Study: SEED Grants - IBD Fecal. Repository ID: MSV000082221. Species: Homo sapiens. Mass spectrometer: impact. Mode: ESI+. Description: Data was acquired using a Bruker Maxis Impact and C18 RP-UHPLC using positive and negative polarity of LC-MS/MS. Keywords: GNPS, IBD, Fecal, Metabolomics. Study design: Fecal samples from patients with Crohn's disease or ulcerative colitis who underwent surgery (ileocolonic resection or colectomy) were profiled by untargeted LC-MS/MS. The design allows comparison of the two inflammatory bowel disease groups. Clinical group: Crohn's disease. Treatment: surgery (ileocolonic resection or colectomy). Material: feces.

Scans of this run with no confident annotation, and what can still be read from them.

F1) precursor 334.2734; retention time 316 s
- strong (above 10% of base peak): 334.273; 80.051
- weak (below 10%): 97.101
Ion formula probably C21H36NO2+.

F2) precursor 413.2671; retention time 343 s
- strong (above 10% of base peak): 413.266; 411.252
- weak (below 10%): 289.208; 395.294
Composition C24H38NaO4+; not identified further. This scan alone may not settle the call.

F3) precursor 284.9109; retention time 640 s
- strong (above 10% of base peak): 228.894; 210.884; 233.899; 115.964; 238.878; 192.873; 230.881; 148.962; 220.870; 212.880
Reads as inorganic or metal-containing ion.

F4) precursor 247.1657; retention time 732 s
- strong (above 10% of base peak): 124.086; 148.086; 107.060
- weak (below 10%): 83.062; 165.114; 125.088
Ion formula probably C12H19N6+.

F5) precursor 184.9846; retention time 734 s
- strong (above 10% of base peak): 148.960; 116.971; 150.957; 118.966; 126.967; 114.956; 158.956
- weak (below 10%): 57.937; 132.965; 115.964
Reads as inorganic or metal-containing ion.

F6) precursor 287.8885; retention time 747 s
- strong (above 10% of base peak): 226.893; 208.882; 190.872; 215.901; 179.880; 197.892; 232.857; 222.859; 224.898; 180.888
Reads as inorganic or metal-containing ion.

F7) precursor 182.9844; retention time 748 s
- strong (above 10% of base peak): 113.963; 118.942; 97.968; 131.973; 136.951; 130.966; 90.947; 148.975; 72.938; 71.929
Reads as inorganic or metal-containing ion.
